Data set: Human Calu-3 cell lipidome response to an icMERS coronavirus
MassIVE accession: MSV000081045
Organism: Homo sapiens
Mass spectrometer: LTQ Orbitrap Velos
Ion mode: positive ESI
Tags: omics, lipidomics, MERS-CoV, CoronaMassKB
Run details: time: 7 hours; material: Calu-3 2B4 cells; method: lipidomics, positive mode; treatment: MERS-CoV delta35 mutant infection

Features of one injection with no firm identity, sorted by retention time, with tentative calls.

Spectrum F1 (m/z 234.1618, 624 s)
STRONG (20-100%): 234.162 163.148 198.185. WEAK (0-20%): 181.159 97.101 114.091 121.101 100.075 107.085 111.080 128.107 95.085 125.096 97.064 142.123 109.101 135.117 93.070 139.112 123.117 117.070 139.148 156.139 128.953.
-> Best ion formula, uncertain: C12H25ClNO+. A better scan would help confirm this. Confidence 0.75.
Peaks: 93.070 C7H9+ (C5H16ClNO lost); 95.085 C7H11+ (C5H14ClNO lost); 97.064 C6H9O+ (C6H16ClN lost); 97.101 C7H13+ (C5H12ClNO lost); 100.075 C5H10NO+ (C7H15Cl lost); 107.085 C8H11+ (C4H14ClNO lost); 109.101 C8H13+ (C4H12ClNO lost); 111.080 C7H11O+ (C5H14ClN lost); 114.091 C6H12NO+ (C6H13Cl lost); 121.101 C9H13+ (C3H12ClNO lost); 123.117 C9H15+ (C3H10ClNO lost); 125.096 C8H13O+ (C4H12ClN lost); 128.107 C7H14NO+ (C5H11Cl lost); 139.148 C10H19+ (C2H6ClNO lost); 142.123 C8H16NO+ (C4H9Cl lost); 156.139 C9H18NO+ (C3H7Cl lost); 198.185 C12H24NO+ (HCl lost); 234.162 precursor

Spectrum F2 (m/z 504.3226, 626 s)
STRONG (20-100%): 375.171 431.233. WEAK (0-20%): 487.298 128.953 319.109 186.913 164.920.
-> Best ion formula, uncertain: C29H47NO4P+. Confidence 0.59.
Chance of each structure for C29H43O4P [M+NH4]+: CC(C)(C)c1cc2c(c(C(C)(C)C)c1)OP(=O)(O)Oc1c(cc(C(C)(C)C)cc1C(C)(C)C)C2 0.47; none of these 0.53
Peaks: 319.109 C17H20O4P+ (C12H27N lost); 375.171 C21H28O4P+ (C8H19N lost); 431.233 C25H36O4P+ (C4H11N lost); 487.298 C29H44O4P+ (NH3 lost)

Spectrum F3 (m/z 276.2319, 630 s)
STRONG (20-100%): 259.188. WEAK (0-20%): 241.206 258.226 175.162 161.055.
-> The ion is C18H30NO+. A better scan would help confirm this. Some main peaks are unassigned, so the spectrum may be mixed.

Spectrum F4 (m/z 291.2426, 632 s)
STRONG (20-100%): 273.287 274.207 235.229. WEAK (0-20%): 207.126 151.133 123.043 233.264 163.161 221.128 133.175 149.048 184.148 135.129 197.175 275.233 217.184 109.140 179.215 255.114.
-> Best ion formula, uncertain: C18H31N2O+. A better scan would help confirm this. Some main peaks are unassigned, so the spectrum may be mixed.

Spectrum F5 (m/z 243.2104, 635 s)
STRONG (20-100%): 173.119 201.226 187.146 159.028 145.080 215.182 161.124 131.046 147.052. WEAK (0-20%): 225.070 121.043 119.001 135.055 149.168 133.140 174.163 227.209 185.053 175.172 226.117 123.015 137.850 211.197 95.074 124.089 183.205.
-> The ion is C18H27+. A better scan would help confirm this. Some main peaks are unassigned, so the spectrum may be mixed.

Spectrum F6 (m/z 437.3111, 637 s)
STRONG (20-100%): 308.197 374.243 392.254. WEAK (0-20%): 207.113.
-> Precursor loses C2H7N to 392.254. Ranked ion formulas (unconfirmed): C23H41N4O4+, score 0.80. The first would be C23H40N4O4 as [M+H]+. Under C23H41N4O4+: peaks explained: 392.254 C21H34N3O4+, 374.243 C21H32N3O3+, 308.197 C16H26N3O3+, 207.113 C11H15N2O2+. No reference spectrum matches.

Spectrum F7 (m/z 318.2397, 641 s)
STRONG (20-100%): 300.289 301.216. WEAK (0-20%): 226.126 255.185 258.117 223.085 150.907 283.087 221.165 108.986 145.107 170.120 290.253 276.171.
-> The ion is C18H33NNaO2+. Another ion of the same compound would help confirm this. Some main peaks are unassigned, so the spectrum may be mixed.

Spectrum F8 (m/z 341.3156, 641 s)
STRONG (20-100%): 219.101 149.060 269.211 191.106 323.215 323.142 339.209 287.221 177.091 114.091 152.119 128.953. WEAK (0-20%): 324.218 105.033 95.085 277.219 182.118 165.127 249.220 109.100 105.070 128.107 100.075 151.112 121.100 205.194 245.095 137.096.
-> Best ion formula, uncertain: C20H41N2O2+. A better scan would help confirm this.

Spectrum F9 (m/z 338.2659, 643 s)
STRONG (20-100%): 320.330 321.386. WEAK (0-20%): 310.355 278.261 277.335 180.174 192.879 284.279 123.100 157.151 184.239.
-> Best ion formula, uncertain: C18H37NNaO3+. Another ion of the same compound would help confirm this. Some main peaks are unassigned, so the spectrum may be mixed.

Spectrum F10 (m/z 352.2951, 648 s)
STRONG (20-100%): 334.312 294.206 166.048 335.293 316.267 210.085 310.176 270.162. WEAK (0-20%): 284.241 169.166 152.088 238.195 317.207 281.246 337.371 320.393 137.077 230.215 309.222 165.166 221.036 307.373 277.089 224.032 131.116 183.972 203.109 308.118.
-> Best ion formula, uncertain: C20H38N3O2+. A better scan would help confirm this. Some main peaks are unassigned, so the spectrum may be mixed.

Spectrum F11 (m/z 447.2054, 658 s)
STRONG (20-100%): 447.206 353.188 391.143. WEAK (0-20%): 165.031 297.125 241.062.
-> Precursor loses C4H8 to 391.143. Ranked ion formulas (unconfirmed): C21H37O6P2+, score 0.26. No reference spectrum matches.

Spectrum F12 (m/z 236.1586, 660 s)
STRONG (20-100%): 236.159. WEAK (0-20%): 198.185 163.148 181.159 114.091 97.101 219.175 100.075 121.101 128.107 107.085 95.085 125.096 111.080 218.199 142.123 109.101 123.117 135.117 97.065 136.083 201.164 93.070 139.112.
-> Low-mass fragments fit 163.148 C12H19+, 128.107 C7H14NO+, 114.091 C6H12NO+, 100.075 C5H10NO+. No formula scored well. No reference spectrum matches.

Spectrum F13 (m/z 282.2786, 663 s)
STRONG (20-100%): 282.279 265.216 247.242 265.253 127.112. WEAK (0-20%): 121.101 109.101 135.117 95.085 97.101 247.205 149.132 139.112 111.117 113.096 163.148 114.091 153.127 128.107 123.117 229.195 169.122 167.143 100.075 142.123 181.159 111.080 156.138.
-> The ion is C18H36NO+. Confidence 0.99.
Peaks: 95.085 C7H11+ (C11H25NO lost); 97.101 C7H13+ (C11H23NO lost); 100.075 C5H10NO+ (C13H26 lost); 109.101 C8H13+ (C10H23NO lost); 111.080 C7H11O+ (C11H25N lost); 111.117 C8H15+ (C10H21NO lost); 113.096 C7H13O+ (C11H23N lost); 114.091 C6H12NO+ (C12H24 lost); 121.101 C9H13+ (C9H23NO lost); 123.117 C9H15+ (C9H21NO lost); 127.112 C8H15O+ (C10H21N lost); 128.107 C7H14NO+ (C11H22 lost); 135.117 C10H15+ (C8H21NO lost); 139.112 C9H15O+ (C9H21N lost); 142.123 C8H16NO+ (C10H20 lost); 149.132 C11H17+ (C7H19NO lost); 153.127 C10H17O+ (C8H19N lost); 156.138 C9H18NO+ (C9H18 lost); 167.143 C11H19O+ (C7H17N lost); 181.159 C12H21O+ (C6H15N lost); 247.242 C18H31+ (H2O + NH3 lost); 265.253 C18H33O+ (NH3 lost); 282.279 precursor

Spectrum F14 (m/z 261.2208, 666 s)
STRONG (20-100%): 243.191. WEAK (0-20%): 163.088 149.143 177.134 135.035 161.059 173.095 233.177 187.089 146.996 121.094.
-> Best ion formula, uncertain: C18H29O+. A better scan would help confirm this. Some main peaks are unassigned, so the spectrum may be mixed.

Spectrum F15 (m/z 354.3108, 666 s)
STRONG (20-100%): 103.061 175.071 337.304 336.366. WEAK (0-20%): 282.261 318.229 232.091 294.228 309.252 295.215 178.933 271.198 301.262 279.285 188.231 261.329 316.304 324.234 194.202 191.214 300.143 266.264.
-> Likely siloxane background ion. A better scan would help confirm this. Confidence 0.93.

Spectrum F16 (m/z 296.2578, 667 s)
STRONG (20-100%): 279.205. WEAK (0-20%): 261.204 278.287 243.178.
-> Best ion formula, uncertain: C18H34NO2+. Another ion of the same compound would help confirm this. Some main peaks are unassigned, so the spectrum may be mixed.

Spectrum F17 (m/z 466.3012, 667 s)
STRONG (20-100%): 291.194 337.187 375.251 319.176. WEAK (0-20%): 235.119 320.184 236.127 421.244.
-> No formula scored well. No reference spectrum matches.

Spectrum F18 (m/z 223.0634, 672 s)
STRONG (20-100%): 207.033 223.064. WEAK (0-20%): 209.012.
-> Likely siloxane background ion. Confidence 0.95.

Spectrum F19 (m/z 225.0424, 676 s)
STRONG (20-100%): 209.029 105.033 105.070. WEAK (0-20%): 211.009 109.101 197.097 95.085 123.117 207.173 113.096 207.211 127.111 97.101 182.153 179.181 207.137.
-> Low-mass fragments fit 105.070 C8H9+. No formula scored well. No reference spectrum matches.
